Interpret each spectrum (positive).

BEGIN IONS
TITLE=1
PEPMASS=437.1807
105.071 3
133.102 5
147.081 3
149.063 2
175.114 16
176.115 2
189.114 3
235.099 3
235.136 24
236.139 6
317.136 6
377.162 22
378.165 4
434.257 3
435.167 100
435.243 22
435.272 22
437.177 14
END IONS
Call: Best ion formula, uncertain: C20H30NaO9+. A better scan would help confirm this. RT 4.8 min.

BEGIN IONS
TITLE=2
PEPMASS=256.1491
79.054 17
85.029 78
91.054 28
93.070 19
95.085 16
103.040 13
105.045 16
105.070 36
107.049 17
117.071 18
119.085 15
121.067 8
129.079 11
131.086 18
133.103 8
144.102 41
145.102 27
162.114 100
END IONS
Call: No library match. No confident formula. By mass alone: 93.070 C7H9+. RT 4.4 min.

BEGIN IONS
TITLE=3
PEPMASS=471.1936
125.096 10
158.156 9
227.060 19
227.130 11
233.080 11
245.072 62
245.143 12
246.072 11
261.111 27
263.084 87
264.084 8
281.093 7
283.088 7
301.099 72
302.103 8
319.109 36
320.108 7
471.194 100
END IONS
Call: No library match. Ranked ion formulas (unconfirmed): C28H27N2O5+, score 0.09. By mass alone: 158.156 C9H20NO+. RT 4.9 min.

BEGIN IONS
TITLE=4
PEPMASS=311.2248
85.029 6 C4H5O2+
95.087 8 C7H11+
105.034 55 C7H5O+
107.087 10 C8H11+
109.103 6 C8H13+
121.103 11 C9H13+
123.082 13 C8H11O+
125.060 7 C7H9O2+
125.096 7 C8H13O+
127.114 6
135.083 6
135.118 5 C10H15+
137.095 7 C9H13O+
147.117 10 C11H15+
149.061 100 C9H9O2+
149.097 11 C10H13O+
163.112 7 C11H15O+
209.119 8 C12H17O3+
END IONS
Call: Ion formula C18H31O4+; adduct and structure open. A better scan would help confirm this. RT 4.4 min.

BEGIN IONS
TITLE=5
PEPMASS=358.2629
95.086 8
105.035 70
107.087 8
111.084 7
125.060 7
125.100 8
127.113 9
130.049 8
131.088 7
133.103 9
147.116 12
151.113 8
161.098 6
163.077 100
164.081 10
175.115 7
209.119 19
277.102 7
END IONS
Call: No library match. No confident formula. By mass alone: 127.113 C8H15O+, 107.087 C8H11+, 95.086 C7H11+. RT 4.4 min.

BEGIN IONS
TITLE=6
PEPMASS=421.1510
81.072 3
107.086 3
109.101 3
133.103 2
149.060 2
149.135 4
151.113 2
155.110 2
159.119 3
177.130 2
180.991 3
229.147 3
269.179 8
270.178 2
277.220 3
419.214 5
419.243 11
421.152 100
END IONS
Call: Best ion formula, uncertain: C19H26NaO9+. A better scan would help confirm this. RT 4.5 min.

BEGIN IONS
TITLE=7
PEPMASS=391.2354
83.087 67 C6H11+
97.102 47 C7H13+
107.087 24 C8H11+
111.082 63 C7H11O+
125.097 100 C8H13O+
129.091 23 C7H13O2+
157.088 70
171.104 36
175.098 52 C8H15O4+
189.114 59 C9H17O4+
203.130 45 C10H19O4+
213.115 65 C11H17O4+
217.148 50
227.130 65 C12H19O4+
231.126 68
245.141 79 C12H21O5+
373.226 49 C19H33O7+ loss of H2O
389.194 36
END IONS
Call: Best ion formula, uncertain: C19H35O8+. RT 4.4 min.

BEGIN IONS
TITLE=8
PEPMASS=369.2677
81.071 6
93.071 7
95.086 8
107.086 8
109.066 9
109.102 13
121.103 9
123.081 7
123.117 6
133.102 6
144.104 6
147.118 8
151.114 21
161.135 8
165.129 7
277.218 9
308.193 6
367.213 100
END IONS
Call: Best ion formula, uncertain: C21H37O5+. A better scan would help confirm this. Some main peaks are unassigned, so the spectrum may be mixed. RT 4.5 min.

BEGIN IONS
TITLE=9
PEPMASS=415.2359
81.069 8 C6H9+
83.086 20 C6H11+
95.050 11 C6H7O+
97.102 76 C7H13+
98.105 11
107.085 22 C8H11+
125.097 100 C8H13O+
126.100 12
133.102 12 C10H13+
135.082 18 C9H11O+
143.108 14 C8H15O2+
149.060 12 C9H9O2+
153.093 14
163.115 9
171.102 24 C9H15O3+
189.113 40 C9H17O4+
227.131 43 C12H19O4+
415.232 36 C21H35O8+ precursor
END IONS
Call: Best ion formula, uncertain: C21H35O8+. RT 4.8 min.

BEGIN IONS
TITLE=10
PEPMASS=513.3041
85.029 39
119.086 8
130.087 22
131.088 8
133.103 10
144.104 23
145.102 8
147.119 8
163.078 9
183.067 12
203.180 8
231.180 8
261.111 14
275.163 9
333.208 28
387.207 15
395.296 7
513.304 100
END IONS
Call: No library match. No confident formula. By mass alone: 145.102 C11H13+, 133.103 C10H13+, 85.029 C4H5O2+. RT 4.7 min.

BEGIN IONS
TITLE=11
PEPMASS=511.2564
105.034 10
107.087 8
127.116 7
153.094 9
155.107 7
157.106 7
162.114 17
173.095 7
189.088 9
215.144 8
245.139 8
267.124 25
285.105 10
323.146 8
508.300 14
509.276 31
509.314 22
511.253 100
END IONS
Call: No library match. No confident formula. By mass alone: 107.087 C8H11+. RT 4.9 min.

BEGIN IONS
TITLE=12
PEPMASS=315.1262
85.029 11 C4H5O2+
105.034 39 C7H5O+
106.038 3
144.104 2
149.061 100 C9H9O2+
150.065 10
END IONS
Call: [M+H]+ of C18H18O5; probably Diethylene glycol dibenzoate, O=C(OCCOCCOC(=O)c1ccccc1)c1ccccc1 or a near isomer. RT 4.8 min.
Chance of each structure for C18H18O5 [M+H]+: Diethylene glycol dibenzoate, O=C(OCCOCCOC(=O)c1ccccc1)c1ccccc1 (0.48); not listed (0.52)

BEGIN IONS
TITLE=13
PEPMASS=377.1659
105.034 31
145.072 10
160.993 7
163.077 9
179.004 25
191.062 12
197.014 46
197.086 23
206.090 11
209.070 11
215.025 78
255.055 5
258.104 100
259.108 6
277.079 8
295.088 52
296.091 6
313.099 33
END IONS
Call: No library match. Ranked ion formulas (unconfirmed): C18H25N4O3S+, score 0.17. RT 4.6 min.

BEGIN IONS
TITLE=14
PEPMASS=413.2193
105.034 18 C7H5O+
107.086 12 C8H11+
125.097 15 C8H13O+
131.087 10 C10H11+
149.061 100 C9H9O2+
149.096 17 C10H13O+
153.091 10 C9H13O2+
161.099 7
167.110 11
193.086 7 C11H13O3+
209.121 12
233.157 9
351.152 8
367.183 9
385.193 8
411.167 12
411.201 18
413.215 16 C21H33O8+ precursor
END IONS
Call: Best ion formula, uncertain: C21H33O8+. A better scan would help confirm this. RT 4.5 min.

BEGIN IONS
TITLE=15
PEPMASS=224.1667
79.055 5 C6H7+
81.070 7 C6H9+
91.056 13
93.069 7 C7H9+
105.036 11
105.072 10
106.067 6 C7H8N+
107.086 7 C8H11+
117.073 9
119.072 9
120.079 8
125.097 5 C8H13O+ loss of C5H9NO
134.098 100 C9H12N+ loss of C4H10O2
135.101 10
146.096 9 C10H12N+ loss of C3H10O2
158.099 6
188.146 8
215.025 5
END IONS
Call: Ion C13H22NO2+, likely [M+H]+ of C13H21NO2; structure open. RT 4.6 min.

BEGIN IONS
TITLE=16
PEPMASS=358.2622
81.071 44 C6H9+
85.029 17 C4H5O2+
95.086 60 C7H11+
105.034 85 C7H5O+
125.098 10 C8H13O+
137.133 70 C10H17+
138.135 8
144.105 12
145.103 9 C11H13+
151.114 11
153.093 11
155.143 45 C10H19O+
156.149 15
157.106 9
163.077 100 C10H11O2+
245.071 8
299.190 14
358.262 66 C19H36NO5+ precursor
END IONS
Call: Best ion formula, uncertain: C19H36NO5+. A better scan would help confirm this. RT 4.7 min.

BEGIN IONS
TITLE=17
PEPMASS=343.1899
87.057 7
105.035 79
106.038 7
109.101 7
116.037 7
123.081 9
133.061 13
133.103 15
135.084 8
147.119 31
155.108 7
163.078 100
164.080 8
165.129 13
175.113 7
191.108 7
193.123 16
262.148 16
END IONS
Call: Best ion formula, uncertain: C14H32O7P+. The call may need more than this one scan. Some main peaks are unassigned, so the spectrum may be mixed. RT 4.4 min.

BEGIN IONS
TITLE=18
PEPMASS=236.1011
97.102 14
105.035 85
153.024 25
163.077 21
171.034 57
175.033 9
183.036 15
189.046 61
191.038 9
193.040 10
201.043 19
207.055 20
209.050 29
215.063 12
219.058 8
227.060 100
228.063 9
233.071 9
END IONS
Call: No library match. No confident formula. RT 4.9 min.

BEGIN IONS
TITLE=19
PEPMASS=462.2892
109.102 22 C8H13+
119.086 15 C9H11+
125.097 34 C8H13O+
155.108 25 C9H15O2+
173.101 27
173.118 28 C9H17O3+
189.112 24 C9H17O4+
209.135 81
210.137 15
211.150 18 C16H19+
227.131 28
245.138 31 C12H21O5+
261.111 33 C15H17O4+
275.151 38 C13H23O6+
333.225 100 C24H29O+
334.232 26
351.235 23 C24H31O2+
445.256 17 C26H37O6+ loss of NH3
END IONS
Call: Best ion formula, uncertain: C26H40NO6+. A better scan would help confirm this. RT 4.6 min.

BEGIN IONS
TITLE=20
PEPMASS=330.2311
105.034 22 C7H5O+
119.087 2
121.065 2
121.103 4
125.061 14 C7H9O2+
127.114 7
135.119 4
149.061 100 C9H9O2+
150.065 7
155.109 3
163.114 8
181.124 5 C11H17O2+
191.110 9
209.120 39
210.123 4
277.100 4
277.181 3
295.192 4 C17H27O4+ loss of H2O + NH3
END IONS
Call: Ion C17H32NO5+, likely [M+NH4]+ of C17H28O5; structure open. A better scan would help confirm this. RT 4.4 min.

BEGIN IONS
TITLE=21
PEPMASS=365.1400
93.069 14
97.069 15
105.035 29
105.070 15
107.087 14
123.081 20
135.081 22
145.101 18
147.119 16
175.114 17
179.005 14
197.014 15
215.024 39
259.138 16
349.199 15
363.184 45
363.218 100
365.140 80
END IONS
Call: Best ion formula, uncertain: C20H22NaO5+. Another ion of the same compound would help confirm this. RT 4.4 min.

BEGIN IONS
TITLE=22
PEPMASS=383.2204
70.066 12 C4H8N+
95.086 10 C7H11+
107.085 8 C8H11+
109.069 7
109.102 19 C8H13+
116.071 100 C5H10NO2+
117.074 8
147.118 9 C11H15+
163.113 9 C11H15O+
165.093 7
166.089 11
173.094 18 C7H13N2O3+
180.105 13
191.106 7 C12H15O2+
193.121 9 C12H17O2+
222.151 38 C13H20NO2+
229.112 9
383.216 8 C19H31N2O6+ precursor
END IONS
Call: Ion C19H31N2O6+, likely [M+H]+ of C19H30N2O6; structure open. Class: Carboxylic acids and derivatives. RT 4.8 min.

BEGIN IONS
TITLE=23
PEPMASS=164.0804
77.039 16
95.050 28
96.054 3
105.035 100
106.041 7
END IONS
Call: Best ion formula, uncertain: C10H11O2+. The selected precursor is its M+1 isotope peak. RT 4.5 min.

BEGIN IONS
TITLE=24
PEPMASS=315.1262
105.035 36 C7H5O+
149.061 100 C9H9O2+
150.065 11
227.120 3
END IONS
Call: [M+H]+ of C18H18O5; probably Diethylene glycol dibenzoate, O=C(OCCOCCOC(=O)c1ccccc1)c1ccccc1 or a near isomer. RT 4.4 min.
Chance of each structure for C18H18O5 [M+H]+: Diethylene glycol dibenzoate, O=C(OCCOCCOC(=O)c1ccccc1)c1ccccc1 (0.48); not listed (0.52)

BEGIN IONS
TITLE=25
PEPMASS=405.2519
83.086 15 C6H11+
97.102 44 C7H13+
107.086 21 C8H11+
125.097 100 C8H13O+
126.101 7
135.082 8 C9H11O+
143.108 11 C8H15O2+
153.092 17 C9H13O2+
171.104 31 C9H15O3+
189.114 57 C9H17O4+
217.145 47 C11H21O4+
218.149 5
227.130 50 C12H19O4+
245.141 51 C12H21O5+
246.142 6
369.231 13 C20H33O6+ loss of 2 H2O
387.240 35 C20H35O7+ loss of H2O
388.245 5
END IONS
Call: Best ion formula, uncertain: C20H37O8+. RT 4.7 min.

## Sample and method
Organism or sample type: Homo sapiens
MS platform: maXis
Study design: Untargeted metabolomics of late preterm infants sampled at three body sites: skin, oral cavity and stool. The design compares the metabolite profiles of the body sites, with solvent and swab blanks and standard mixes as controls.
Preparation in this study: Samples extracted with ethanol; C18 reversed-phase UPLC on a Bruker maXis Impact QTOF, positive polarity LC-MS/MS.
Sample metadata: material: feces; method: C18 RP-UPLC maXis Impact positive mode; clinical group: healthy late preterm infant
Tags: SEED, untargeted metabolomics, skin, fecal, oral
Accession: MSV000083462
